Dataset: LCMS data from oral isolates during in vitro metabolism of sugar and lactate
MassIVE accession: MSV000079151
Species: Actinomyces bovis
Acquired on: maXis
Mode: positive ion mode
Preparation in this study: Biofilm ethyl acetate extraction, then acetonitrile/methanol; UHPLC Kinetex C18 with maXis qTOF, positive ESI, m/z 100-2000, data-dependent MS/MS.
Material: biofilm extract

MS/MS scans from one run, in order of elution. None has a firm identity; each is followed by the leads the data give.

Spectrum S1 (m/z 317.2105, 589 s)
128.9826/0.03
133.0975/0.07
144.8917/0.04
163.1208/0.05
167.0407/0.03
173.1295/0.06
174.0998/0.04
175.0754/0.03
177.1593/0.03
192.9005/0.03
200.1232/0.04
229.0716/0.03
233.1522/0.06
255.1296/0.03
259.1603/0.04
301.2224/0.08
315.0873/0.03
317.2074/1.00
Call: Best ion formula, uncertain: C18H30NaO3+. Another ion of the same compound would help confirm this.

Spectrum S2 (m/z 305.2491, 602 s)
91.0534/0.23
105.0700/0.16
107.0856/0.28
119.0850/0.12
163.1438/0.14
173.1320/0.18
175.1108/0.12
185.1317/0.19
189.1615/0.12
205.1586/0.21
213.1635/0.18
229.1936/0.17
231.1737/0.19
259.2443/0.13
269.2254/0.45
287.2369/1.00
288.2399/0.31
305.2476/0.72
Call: C20H33O2+; most likely C20H32O2 as [M+H]+. No structure assigned.
Structure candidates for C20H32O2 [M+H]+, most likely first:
mestanolone, CC12CCC(=O)CC1CCC1C2CCC2(C)C1CCC2(C)O, p=16%
isodictyohemiacetal, CC(C)=CCCC(C)C1CCC(C)=CCC=C2COC(O)C21, p=3%
C=CC1(C)CCC2=C(CC(O)C3C(C)(C)CCCC23C)C1O, p=3%
other, p=78%
Fragment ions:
305.2476 = precursor
287.2369 = C20H31O+
269.2254 = C20H29+
259.2443 = C19H31+
231.1737 = C16H23O+
229.1936 = C17H25+
205.1586 = C14H21O+
189.1615 = C14H21+
175.1108 = C12H15O+
173.1320 = C13H17+
119.0850 = C9H11+
107.0856 = C8H11+
105.0700 = C8H9+
91.0534 = C7H7+

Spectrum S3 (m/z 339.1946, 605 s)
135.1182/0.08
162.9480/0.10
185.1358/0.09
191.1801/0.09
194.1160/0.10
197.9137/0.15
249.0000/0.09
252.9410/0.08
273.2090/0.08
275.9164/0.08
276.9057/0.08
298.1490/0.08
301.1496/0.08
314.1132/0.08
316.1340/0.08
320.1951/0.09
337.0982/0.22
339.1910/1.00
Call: Best ion formula, uncertain: C22H27O3+. Possibly formed in the source.

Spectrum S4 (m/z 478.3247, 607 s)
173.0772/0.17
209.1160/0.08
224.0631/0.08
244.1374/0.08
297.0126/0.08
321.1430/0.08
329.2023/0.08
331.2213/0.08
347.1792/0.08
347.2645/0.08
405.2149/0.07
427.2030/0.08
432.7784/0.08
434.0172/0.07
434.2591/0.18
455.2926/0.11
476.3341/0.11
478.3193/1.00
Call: Best ion formula, uncertain: C33H40N3+. This scan alone may not settle the call.

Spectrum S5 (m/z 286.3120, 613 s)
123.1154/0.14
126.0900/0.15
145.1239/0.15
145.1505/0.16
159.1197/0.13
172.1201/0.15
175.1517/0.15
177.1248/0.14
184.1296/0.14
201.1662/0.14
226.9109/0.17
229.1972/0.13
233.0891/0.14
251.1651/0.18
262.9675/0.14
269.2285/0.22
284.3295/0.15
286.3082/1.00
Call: Best ion formula, uncertain: C18H40NO+. This scan alone may not settle the call. Some main peaks are unassigned, so the spectrum may be mixed.

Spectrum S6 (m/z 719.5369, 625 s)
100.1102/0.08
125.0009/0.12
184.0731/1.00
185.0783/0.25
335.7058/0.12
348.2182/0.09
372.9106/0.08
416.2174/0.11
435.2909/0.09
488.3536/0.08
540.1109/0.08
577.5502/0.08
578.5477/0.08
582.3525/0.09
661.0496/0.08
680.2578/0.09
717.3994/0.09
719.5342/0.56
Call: Best ion formula, uncertain: C38H76N2O8P+.
Fragment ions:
719.5342 = precursor
348.2182 = C20H30NO4+
125.0009 = C2H6O4P+
100.1102 = C6H14N+

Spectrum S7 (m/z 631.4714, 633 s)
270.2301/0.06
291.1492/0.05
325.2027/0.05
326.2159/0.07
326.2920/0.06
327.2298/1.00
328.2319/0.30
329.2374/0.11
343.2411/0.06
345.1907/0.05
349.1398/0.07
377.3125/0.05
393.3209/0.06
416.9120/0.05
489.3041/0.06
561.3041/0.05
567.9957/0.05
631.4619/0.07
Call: Best ion formula, uncertain: C40H64NaO4+. This scan alone may not settle the call.
Fragment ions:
631.4619 = precursor
349.1398 = C20H22NaO4+

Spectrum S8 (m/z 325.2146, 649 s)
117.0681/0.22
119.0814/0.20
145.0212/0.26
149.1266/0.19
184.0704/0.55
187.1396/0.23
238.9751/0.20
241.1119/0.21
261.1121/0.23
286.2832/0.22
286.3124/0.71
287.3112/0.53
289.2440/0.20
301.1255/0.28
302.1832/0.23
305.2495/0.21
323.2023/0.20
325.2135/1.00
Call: By mass alone: 149.1266 C6H17N2O2+. No confident formula. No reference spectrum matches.

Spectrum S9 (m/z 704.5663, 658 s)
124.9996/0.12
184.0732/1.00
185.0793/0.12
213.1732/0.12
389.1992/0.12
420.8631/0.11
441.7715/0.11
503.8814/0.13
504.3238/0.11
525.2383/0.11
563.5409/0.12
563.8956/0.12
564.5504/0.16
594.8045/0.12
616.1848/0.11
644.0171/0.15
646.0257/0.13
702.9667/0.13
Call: Best ion formula, uncertain: C39H79NO7P+. This scan alone may not settle the call.

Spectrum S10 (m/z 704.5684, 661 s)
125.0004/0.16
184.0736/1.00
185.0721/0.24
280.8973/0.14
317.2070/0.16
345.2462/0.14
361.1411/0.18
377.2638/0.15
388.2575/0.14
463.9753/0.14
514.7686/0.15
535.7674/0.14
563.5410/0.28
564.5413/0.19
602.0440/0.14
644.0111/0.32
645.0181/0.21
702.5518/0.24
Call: Best ion formula, uncertain: C39H79NO7P+. This scan alone may not settle the call.

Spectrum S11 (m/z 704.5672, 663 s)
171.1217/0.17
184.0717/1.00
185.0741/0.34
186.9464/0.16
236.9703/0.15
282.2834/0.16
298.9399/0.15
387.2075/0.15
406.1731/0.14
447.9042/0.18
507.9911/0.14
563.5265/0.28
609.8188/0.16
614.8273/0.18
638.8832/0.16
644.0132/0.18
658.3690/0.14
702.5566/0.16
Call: Best ion formula, uncertain: C39H79NO7P+. This scan alone may not settle the call. Some main peaks are unassigned, so the spectrum may be mixed.

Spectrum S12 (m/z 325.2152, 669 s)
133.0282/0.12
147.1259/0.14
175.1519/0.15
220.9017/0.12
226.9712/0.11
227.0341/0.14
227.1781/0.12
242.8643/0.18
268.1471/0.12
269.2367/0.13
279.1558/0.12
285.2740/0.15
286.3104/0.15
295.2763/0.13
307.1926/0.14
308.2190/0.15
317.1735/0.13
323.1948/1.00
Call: Composition C20H30NaO2+; not identified further. Another ion of the same compound would help confirm this. Some main peaks are unassigned, so the spectrum may be mixed.

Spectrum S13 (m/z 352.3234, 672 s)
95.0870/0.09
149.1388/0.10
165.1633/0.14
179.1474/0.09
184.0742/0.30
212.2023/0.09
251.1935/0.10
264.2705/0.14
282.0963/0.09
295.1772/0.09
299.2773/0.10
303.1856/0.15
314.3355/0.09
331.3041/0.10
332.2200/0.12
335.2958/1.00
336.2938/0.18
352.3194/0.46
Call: Neutral losses: NH3 to 335.2958. Ranked ion formulas (unconfirmed): C22H42NO2+ (43% of fragment height). Top candidate: [M+H]+ of C22H41NO2. Assuming C22H42NO2+: assigned ions: 335.2958 C22H39O2+, 264.2705 C18H34N+, 212.2023 C13H26NO+, 165.1633 C12H21+, 95.0870 C7H11+. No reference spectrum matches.

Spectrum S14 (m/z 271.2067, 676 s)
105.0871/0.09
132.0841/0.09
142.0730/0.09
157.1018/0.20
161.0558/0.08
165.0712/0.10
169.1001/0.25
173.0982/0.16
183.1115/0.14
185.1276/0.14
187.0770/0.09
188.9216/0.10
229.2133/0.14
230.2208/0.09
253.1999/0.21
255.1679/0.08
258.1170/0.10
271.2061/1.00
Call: Best ion formula, uncertain: C19H27O+.

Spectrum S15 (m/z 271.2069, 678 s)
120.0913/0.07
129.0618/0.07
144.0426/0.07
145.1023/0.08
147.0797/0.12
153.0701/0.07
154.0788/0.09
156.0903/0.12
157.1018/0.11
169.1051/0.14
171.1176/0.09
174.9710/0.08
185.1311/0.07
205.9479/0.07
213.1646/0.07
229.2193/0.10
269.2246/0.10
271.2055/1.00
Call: Composition C19H27O+; not identified further. This scan alone may not settle the call.

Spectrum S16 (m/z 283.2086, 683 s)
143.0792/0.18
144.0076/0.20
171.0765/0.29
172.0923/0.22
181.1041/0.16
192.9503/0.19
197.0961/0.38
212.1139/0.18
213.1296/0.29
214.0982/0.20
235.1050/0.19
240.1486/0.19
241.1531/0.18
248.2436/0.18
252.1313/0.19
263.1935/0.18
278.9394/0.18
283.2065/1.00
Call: Best ion formula, uncertain: C20H27O+. This scan alone may not settle the call. Some main peaks are unassigned, so the spectrum may be mixed.

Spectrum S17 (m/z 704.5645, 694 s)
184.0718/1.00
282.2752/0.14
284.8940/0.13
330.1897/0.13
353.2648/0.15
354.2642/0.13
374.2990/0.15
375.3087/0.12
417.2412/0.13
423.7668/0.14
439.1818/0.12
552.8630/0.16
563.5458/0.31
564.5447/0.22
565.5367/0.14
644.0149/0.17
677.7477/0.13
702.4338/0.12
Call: Best ion formula, uncertain: C39H79NO7P+. This scan alone may not settle the call.

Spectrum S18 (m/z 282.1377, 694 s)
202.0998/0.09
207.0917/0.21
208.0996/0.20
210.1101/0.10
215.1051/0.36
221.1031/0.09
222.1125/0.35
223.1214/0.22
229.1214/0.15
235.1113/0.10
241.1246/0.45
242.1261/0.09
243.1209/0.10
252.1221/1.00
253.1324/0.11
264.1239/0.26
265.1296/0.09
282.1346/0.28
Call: Neutral losses: H2O to 264.1239. No confident formula. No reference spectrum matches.

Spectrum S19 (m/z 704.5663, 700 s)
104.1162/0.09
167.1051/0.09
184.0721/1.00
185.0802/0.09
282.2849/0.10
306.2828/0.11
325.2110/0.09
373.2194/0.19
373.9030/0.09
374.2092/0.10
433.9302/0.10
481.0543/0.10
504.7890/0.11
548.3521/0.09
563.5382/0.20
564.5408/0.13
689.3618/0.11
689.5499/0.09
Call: Tentatively the lipid PC O-31:1 (C39H78NO7P, [M+H]+). This scan alone may not settle the call.
Fragment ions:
563.5382 = C37H71O3+
185.0802 = C9H13O4+
184.0721 = C5H15NO4P+
167.1051 = C10H15O2+

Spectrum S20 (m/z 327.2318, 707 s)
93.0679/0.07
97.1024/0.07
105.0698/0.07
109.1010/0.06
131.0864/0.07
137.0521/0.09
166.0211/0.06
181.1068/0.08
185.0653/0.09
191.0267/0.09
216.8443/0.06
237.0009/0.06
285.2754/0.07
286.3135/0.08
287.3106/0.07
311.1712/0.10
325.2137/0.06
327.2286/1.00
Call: Composition C20H32NaO2+; not identified further. Another ion of the same compound would help confirm this.

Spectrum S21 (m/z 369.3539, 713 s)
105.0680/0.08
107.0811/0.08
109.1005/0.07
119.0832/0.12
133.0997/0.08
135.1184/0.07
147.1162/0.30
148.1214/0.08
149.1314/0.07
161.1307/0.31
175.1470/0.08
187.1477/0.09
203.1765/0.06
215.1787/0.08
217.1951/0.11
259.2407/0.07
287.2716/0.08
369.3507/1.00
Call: Best ion formula, uncertain: C27H45+. Likely class: Steroids and steroid derivatives.
Fragment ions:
369.3507 = precursor
287.2716 = C21H35+
259.2407 = C19H31+
217.1951 = C16H25+
215.1787 = C16H23+
203.1765 = C15H23+
187.1477 = C14H19+
175.1470 = C13H19+
161.1307 = C12H17+
149.1314 = C11H17+
147.1162 = C11H15+
135.1184 = C10H15+
133.0997 = C10H13+
109.1005 = C8H13+
105.0680 = C8H9+

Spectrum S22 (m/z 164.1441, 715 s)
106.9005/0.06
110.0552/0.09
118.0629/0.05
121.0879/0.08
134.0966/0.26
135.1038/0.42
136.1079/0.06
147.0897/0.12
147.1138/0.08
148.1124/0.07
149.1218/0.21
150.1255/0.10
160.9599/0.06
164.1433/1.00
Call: C11H18N+; most likely C11H17N as [M+H]+. No structure assigned. This scan alone may not settle the call.
Fragment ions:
164.1433 = precursor
148.1124 = C10H14N+
134.0966 = C9H12N+

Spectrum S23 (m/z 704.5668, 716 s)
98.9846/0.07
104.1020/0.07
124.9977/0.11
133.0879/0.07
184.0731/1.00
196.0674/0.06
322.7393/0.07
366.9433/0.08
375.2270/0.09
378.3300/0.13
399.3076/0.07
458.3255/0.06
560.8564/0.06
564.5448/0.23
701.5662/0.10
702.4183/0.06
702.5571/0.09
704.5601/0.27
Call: Tentatively the lipid PC O-31:1 (C39H78NO7P, [M+H]+). This scan alone may not settle the call.
Fragment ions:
458.3255 = C21H49NO7P+
124.9977 = C2H6O4P+
98.9846 = H4O4P+

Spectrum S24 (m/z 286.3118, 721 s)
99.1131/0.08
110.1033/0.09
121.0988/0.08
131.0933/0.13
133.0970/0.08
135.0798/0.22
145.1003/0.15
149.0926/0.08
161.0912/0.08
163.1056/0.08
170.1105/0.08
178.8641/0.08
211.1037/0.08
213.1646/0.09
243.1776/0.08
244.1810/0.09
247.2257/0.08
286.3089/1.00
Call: Best ion formula, uncertain: C18H40NO+. This scan alone may not settle the call.

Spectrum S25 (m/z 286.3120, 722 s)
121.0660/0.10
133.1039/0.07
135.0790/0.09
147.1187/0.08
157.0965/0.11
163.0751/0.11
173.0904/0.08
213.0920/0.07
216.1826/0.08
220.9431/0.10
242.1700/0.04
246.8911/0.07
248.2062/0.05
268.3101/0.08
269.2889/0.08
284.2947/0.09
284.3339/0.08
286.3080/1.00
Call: Best ion formula, uncertain: C18H40NO+. This scan alone may not settle the call.
